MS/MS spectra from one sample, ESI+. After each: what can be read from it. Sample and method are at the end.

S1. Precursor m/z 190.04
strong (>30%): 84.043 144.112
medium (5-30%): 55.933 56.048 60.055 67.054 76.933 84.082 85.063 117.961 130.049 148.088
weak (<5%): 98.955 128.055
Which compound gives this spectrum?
Likely inorganic or metal-containing ion. A better scan would help confirm this. (p = 0.78). RT = 96 s

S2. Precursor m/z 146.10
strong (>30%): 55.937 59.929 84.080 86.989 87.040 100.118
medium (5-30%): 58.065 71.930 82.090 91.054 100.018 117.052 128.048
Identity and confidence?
Likely inorganic or metal-containing ion. A better scan would help confirm this. (p = 0.78). RT = 97 s

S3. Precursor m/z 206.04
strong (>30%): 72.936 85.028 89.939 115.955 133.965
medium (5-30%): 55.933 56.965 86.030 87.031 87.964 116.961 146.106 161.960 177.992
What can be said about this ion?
Likely inorganic or metal-containing ion. (p = 0.80). RT = 96 s

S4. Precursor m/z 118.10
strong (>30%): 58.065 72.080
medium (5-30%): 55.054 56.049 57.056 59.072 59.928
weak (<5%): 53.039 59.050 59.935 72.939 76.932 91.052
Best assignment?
No confident match or formula. RT = 97 s

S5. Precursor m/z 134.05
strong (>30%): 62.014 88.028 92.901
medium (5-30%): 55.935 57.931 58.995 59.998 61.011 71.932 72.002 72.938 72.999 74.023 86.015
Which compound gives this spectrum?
Likely inorganic or metal-containing ion. A better scan would help confirm this. (p = 0.78). RT = 97 s

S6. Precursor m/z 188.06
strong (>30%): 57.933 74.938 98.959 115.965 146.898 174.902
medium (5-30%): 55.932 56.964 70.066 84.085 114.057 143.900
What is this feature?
Likely inorganic or metal-containing ion. (p = 0.80). RT = 96 s

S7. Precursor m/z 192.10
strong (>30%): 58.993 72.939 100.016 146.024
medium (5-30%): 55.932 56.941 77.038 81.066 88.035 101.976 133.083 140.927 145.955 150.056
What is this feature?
Likely inorganic or metal-containing ion. A better scan would help confirm this. (p = 0.78). RT = 97 s

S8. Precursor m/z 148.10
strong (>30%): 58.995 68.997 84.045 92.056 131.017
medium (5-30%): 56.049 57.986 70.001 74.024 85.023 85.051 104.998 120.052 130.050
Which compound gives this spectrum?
Likely inorganic or metal-containing ion. A better scan would help confirm this. (p = 0.78) The spectrum may be mixed. RT = 97 s

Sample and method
Source: Mus musculus
Acquired on: ABI Sciex 5600 TripleTOF
Material: serum
Treatment: none (chow diet)
Genotype: wild type
This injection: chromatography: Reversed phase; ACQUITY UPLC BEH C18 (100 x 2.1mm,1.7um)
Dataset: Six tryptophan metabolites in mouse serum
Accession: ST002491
